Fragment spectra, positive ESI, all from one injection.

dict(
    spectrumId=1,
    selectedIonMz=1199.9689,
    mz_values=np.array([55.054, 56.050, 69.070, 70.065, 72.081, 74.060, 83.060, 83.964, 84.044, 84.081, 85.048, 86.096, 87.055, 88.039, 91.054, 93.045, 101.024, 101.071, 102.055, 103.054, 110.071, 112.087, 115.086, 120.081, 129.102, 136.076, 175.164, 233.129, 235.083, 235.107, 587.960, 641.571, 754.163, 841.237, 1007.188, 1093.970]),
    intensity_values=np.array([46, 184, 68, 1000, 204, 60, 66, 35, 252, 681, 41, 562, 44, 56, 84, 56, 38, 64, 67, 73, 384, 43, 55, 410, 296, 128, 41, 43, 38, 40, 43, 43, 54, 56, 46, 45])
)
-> By mass alone: 136.076 C8H10NO+, 115.086 C5H11N2O+, 110.071 C5H8N3+, 103.054 C8H7+, 102.055 C4H8NO2+, 101.071 C4H9N2O+, 93.045 C5H5N2+, 91.054 C7H7+, 88.039 C3H6NO2+, 86.096 C5H12N+, 84.081 C5H10N+, 84.044 C4H6NO+, 83.060 C4H7N2+, 74.060 C3H8NO+, 72.081 C4H10N+, 70.065 C4H8N+, 69.070 C5H9+, 56.050 C3H6N+. Retention time: 295 s.

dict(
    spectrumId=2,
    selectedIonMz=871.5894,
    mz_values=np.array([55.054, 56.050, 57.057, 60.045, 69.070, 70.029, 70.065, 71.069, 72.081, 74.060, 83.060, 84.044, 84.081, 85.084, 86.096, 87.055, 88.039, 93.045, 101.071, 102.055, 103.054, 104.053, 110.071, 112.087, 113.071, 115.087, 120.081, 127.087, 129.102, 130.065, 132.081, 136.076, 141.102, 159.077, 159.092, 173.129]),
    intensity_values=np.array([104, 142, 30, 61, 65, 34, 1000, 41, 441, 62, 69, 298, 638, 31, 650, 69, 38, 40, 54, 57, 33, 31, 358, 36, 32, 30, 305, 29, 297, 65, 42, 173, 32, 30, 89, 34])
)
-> By mass alone: 159.092 C10H11N2+, 136.076 C8H10NO+, 130.065 C9H8N+, 110.071 C5H8N3+, 102.055 C4H8NO2+, 101.071 C4H9N2O+, 87.055 C3H7N2O+, 86.096 C5H12N+, 84.081 C5H10N+, 84.044 C4H6NO+, 83.060 C4H7N2+, 74.060 C3H8NO+, 72.081 C4H10N+, 70.065 C4H8N+, 69.070 C5H9+, 60.045 C2H6NO+, 56.050 C3H6N+, 55.054 C4H7+. Retention time: 295 s.

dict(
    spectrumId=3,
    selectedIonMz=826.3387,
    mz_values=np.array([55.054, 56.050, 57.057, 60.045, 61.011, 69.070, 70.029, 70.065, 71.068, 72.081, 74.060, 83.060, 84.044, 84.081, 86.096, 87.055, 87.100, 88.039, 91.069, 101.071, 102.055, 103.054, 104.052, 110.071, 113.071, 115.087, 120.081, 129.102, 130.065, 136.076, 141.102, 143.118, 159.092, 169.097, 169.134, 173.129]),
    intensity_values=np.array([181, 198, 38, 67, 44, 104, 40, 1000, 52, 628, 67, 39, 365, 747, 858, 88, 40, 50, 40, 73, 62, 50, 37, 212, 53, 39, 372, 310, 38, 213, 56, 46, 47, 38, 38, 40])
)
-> By mass alone: 141.102 C7H13N2O+, 136.076 C8H10NO+, 113.071 C5H9N2O+, 110.071 C5H8N3+, 102.055 C4H8NO2+, 101.071 C4H9N2O+, 87.055 C3H7N2O+, 86.096 C5H12N+, 84.081 C5H10N+, 84.044 C4H6NO+, 74.060 C3H8NO+, 72.081 C4H10N+, 70.065 C4H8N+, 69.070 C5H9+, 60.045 C2H6NO+, 56.050 C3H6N+, 55.054 C4H7+. Retention time: 295 s.

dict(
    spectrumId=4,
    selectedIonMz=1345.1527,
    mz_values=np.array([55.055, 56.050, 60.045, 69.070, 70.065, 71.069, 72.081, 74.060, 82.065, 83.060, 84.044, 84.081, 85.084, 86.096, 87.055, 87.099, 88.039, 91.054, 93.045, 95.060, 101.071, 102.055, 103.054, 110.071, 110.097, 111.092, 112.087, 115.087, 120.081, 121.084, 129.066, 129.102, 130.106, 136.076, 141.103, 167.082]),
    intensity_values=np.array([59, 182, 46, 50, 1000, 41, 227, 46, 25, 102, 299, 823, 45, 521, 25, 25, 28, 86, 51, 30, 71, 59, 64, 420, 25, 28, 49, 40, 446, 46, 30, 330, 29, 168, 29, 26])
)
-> By mass alone: 136.076 C8H10NO+, 110.071 C5H8N3+, 103.054 C8H7+, 102.055 C4H8NO2+, 101.071 C4H9N2O+, 93.045 C5H5N2+, 91.054 C7H7+, 86.096 C5H12N+, 84.081 C5H10N+, 84.044 C4H6NO+, 83.060 C4H7N2+, 72.081 C4H10N+, 70.065 C4H8N+, 56.050 C3H6N+, 55.055 C4H7+. Retention time: 296 s.

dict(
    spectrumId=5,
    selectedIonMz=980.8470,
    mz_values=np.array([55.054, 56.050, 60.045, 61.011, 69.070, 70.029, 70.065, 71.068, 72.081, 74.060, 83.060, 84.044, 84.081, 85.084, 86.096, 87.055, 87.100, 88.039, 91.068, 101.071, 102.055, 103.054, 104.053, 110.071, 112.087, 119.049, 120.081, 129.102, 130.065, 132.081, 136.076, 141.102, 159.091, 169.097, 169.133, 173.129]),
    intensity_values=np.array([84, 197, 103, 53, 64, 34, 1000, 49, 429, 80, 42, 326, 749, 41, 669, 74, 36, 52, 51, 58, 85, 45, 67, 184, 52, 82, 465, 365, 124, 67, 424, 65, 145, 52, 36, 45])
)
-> By mass alone: 169.097 C8H13N2O2+, 159.091 C10H11N2+, 141.102 C7H13N2O+, 136.076 C8H10NO+, 132.081 C9H10N+, 130.065 C9H8N+, 112.087 C5H10N3+, 110.071 C5H8N3+, 102.055 C4H8NO2+, 101.071 C4H9N2O+, 88.039 C3H6NO2+, 87.055 C3H7N2O+, 86.096 C5H12N+, 84.081 C5H10N+, 84.044 C4H6NO+, 74.060 C3H8NO+, 72.081 C4H10N+, 70.065 C4H8N+, 69.070 C5H9+, 60.045 C2H6NO+, 56.050 C3H6N+, 55.054 C4H7+. Retention time: 296 s.

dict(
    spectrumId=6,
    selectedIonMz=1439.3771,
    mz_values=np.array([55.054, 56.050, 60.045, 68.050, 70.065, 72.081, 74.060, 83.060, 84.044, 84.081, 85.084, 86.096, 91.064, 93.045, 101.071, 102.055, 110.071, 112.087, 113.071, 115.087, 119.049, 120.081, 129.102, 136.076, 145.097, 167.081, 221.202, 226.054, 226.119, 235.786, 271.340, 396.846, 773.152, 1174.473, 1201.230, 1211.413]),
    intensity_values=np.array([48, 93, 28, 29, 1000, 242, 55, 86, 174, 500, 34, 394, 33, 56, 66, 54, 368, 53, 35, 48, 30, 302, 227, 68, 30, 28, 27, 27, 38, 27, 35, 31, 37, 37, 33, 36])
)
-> By mass alone: 136.076 C8H10NO+, 112.087 C5H10N3+, 110.071 C5H8N3+, 102.055 C4H8NO2+, 101.071 C4H9N2O+, 93.045 C5H5N2+, 86.096 C5H12N+, 84.081 C5H10N+, 84.044 C4H6NO+, 83.060 C4H7N2+, 74.060 C3H8NO+, 72.081 C4H10N+, 70.065 C4H8N+, 56.050 C3H6N+. Retention time: 296 s.

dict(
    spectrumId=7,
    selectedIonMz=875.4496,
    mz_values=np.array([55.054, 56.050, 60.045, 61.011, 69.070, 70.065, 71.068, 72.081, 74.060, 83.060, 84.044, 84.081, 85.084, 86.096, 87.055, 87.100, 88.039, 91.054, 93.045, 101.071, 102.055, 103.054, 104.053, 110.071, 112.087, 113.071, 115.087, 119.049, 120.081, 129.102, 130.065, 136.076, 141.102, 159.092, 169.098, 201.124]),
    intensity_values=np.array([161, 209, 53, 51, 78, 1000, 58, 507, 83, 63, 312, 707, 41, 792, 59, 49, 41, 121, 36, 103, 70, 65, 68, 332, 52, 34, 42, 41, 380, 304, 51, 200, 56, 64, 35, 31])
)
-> By mass alone: 159.092 C10H11N2+, 141.102 C7H13N2O+, 136.076 C8H10NO+, 130.065 C9H8N+, 112.087 C5H10N3+, 110.071 C5H8N3+, 103.054 C8H7+, 102.055 C4H8NO2+, 101.071 C4H9N2O+, 91.054 C7H7+, 87.055 C3H7N2O+, 86.096 C5H12N+, 84.081 C5H10N+, 84.044 C4H6NO+, 83.060 C4H7N2+, 74.060 C3H8NO+, 72.081 C4H10N+, 70.065 C4H8N+, 69.070 C5H9+, 60.045 C2H6NO+, 56.050 C3H6N+, 55.054 C4H7+. Retention time: 296 s.

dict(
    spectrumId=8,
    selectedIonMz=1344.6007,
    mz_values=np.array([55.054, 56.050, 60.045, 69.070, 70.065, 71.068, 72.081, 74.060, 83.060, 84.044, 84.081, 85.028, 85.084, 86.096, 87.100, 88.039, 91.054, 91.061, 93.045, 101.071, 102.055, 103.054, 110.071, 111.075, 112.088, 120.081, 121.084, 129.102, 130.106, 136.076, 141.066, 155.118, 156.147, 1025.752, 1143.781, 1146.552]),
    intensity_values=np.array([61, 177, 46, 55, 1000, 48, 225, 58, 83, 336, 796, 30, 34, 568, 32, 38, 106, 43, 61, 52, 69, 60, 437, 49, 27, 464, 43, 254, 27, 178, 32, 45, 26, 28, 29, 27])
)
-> By mass alone: 136.076 C8H10NO+, 110.071 C5H8N3+, 103.054 C8H7+, 102.055 C4H8NO2+, 101.071 C4H9N2O+, 93.045 C5H5N2+, 91.054 C7H7+, 86.096 C5H12N+, 84.081 C5H10N+, 84.044 C4H6NO+, 83.060 C4H7N2+, 74.060 C3H8NO+, 72.081 C4H10N+, 70.065 C4H8N+, 69.070 C5H9+, 56.050 C3H6N+, 55.054 C4H7+. Retention time: 296 s.

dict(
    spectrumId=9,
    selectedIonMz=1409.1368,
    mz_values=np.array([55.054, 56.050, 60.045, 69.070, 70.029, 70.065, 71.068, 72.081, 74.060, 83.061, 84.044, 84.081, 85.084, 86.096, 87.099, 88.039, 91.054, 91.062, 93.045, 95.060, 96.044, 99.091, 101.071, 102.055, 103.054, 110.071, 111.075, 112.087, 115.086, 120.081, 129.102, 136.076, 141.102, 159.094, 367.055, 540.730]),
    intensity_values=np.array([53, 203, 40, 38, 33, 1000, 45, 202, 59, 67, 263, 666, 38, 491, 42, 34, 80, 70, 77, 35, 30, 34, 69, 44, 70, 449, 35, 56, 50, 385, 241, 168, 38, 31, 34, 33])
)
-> By mass alone: 136.076 C8H10NO+, 112.087 C5H10N3+, 110.071 C5H8N3+, 103.054 C8H7+, 101.071 C4H9N2O+, 93.045 C5H5N2+, 91.054 C7H7+, 86.096 C5H12N+, 84.081 C5H10N+, 84.044 C4H6NO+, 83.061 C4H7N2+, 74.060 C3H8NO+, 72.081 C4H10N+, 70.065 C4H8N+, 56.050 C3H6N+, 55.054 C4H7+. Retention time: 296 s.

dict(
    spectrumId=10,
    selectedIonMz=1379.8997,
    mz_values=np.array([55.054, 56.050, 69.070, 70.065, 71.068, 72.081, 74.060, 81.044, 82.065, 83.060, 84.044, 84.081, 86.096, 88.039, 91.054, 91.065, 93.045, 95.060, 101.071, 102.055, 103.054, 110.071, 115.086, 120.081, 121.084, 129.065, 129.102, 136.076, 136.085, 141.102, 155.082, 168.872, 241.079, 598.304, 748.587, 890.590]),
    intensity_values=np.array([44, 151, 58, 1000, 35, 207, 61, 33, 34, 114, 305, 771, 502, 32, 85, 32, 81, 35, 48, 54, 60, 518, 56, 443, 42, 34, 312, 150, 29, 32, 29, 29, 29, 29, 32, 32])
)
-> By mass alone: 136.076 C8H10NO+, 115.086 C5H11N2O+, 110.071 C5H8N3+, 103.054 C8H7+, 102.055 C4H8NO2+, 93.045 C5H5N2+, 91.054 C7H7+, 86.096 C5H12N+, 84.081 C5H10N+, 84.044 C4H6NO+, 83.060 C4H7N2+, 74.060 C3H8NO+, 72.081 C4H10N+, 70.065 C4H8N+, 69.070 C5H9+, 56.050 C3H6N+. Retention time: 297 s.

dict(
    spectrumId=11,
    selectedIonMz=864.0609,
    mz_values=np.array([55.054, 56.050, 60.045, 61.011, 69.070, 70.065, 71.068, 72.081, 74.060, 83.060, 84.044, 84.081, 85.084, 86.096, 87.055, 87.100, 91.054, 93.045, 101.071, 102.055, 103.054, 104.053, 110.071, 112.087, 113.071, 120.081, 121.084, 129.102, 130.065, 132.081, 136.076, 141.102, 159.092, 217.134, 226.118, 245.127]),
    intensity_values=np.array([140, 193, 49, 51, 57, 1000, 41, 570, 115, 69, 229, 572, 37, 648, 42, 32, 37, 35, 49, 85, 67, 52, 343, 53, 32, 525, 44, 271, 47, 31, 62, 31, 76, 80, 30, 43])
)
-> By mass alone: 159.092 C10H11N2+, 136.076 C8H10NO+, 112.087 C5H10N3+, 110.071 C5H8N3+, 103.054 C8H7+, 102.055 C4H8NO2+, 86.096 C5H12N+, 84.081 C5H10N+, 84.044 C4H6NO+, 83.060 C4H7N2+, 74.060 C3H8NO+, 72.081 C4H10N+, 70.065 C4H8N+, 69.070 C5H9+, 56.050 C3H6N+, 55.054 C4H7+. Retention time: 297 s.

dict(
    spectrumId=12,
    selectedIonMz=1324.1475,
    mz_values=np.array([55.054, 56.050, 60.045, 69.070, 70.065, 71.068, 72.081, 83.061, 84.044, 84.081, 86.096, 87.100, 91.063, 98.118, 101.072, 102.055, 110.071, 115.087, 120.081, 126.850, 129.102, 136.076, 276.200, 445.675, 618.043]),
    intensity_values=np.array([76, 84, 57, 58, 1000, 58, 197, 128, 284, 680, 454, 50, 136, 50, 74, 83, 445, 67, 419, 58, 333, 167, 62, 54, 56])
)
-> By mass alone: 136.076 C8H10NO+, 115.087 C5H11N2O+, 110.071 C5H8N3+, 102.055 C4H8NO2+, 86.096 C5H12N+, 84.081 C5H10N+, 84.044 C4H6NO+, 83.061 C4H7N2+, 72.081 C4H10N+, 70.065 C4H8N+, 69.070 C5H9+, 60.045 C2H6NO+, 56.050 C3H6N+, 55.054 C4H7+. Retention time: 297 s.

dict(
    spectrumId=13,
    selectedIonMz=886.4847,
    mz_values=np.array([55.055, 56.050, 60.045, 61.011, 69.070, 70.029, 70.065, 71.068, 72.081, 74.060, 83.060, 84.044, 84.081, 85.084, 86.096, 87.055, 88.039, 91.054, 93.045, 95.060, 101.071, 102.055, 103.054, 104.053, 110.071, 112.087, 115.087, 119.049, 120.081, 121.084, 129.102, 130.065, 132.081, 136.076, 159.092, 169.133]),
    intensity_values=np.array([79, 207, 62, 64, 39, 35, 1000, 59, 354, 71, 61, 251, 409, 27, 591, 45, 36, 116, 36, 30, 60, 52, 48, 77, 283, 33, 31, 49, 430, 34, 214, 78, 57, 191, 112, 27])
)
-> By mass alone: 159.092 C10H11N2+, 136.076 C8H10NO+, 132.081 C9H10N+, 130.065 C9H8N+, 110.071 C5H8N3+, 102.055 C4H8NO2+, 101.071 C4H9N2O+, 91.054 C7H7+, 86.096 C5H12N+, 84.081 C5H10N+, 84.044 C4H6NO+, 83.060 C4H7N2+, 74.060 C3H8NO+, 72.081 C4H10N+, 70.065 C4H8N+, 60.045 C2H6NO+, 56.050 C3H6N+, 55.055 C4H7+. Retention time: 297 s.

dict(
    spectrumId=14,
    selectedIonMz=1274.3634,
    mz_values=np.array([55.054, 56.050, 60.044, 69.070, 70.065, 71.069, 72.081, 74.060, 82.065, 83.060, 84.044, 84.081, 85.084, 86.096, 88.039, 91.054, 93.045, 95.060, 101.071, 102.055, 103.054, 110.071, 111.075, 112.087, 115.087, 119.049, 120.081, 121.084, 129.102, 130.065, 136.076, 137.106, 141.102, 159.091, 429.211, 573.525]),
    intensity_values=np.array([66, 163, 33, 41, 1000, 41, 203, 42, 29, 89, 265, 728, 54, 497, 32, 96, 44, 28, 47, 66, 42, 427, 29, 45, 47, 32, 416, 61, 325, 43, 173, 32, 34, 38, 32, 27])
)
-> By mass alone: 136.076 C8H10NO+, 110.071 C5H8N3+, 102.055 C4H8NO2+, 91.054 C7H7+, 86.096 C5H12N+, 84.081 C5H10N+, 84.044 C4H6NO+, 83.060 C4H7N2+, 72.081 C4H10N+, 70.065 C4H8N+, 56.050 C3H6N+, 55.054 C4H7+. Retention time: 297 s.

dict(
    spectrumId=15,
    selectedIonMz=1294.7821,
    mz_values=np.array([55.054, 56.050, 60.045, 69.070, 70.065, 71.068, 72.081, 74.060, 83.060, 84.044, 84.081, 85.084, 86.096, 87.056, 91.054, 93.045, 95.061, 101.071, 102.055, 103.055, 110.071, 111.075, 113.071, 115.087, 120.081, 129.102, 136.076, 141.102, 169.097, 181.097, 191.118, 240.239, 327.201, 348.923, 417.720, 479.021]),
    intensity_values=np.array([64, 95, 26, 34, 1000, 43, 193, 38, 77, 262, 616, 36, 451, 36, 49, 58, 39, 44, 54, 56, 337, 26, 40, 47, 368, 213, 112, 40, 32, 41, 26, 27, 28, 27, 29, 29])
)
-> By mass alone: 136.076 C8H10NO+, 110.071 C5H8N3+, 103.055 C8H7+, 102.055 C4H8NO2+, 93.045 C5H5N2+, 86.096 C5H12N+, 84.081 C5H10N+, 84.044 C4H6NO+, 83.060 C4H7N2+, 72.081 C4H10N+, 70.065 C4H8N+, 56.050 C3H6N+, 55.054 C4H7+. Retention time: 298 s.

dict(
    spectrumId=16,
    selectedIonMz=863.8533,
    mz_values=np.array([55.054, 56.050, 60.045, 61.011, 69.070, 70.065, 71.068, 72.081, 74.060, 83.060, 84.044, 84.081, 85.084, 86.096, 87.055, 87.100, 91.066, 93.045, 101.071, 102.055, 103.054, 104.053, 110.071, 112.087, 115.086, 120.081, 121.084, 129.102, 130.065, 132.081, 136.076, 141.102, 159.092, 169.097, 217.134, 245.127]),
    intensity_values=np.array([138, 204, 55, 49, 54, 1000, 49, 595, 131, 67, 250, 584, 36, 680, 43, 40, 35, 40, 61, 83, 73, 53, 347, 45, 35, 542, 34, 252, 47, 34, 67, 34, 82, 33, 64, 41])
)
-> By mass alone: 159.092 C10H11N2+, 136.076 C8H10NO+, 110.071 C5H8N3+, 103.054 C8H7+, 102.055 C4H8NO2+, 101.071 C4H9N2O+, 86.096 C5H12N+, 84.081 C5H10N+, 84.044 C4H6NO+, 83.060 C4H7N2+, 74.060 C3H8NO+, 72.081 C4H10N+, 70.065 C4H8N+, 69.070 C5H9+, 60.045 C2H6NO+, 56.050 C3H6N+, 55.054 C4H7+. Retention time: 298 s.

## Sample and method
Species: Mus musculus
MS platform: Q Exactive
Preparation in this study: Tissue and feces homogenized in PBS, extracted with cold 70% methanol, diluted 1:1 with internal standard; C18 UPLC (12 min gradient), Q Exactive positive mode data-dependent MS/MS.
This injection: extract: 70% methanol; material: liver
Study: BAAT knockout mouse metabolome
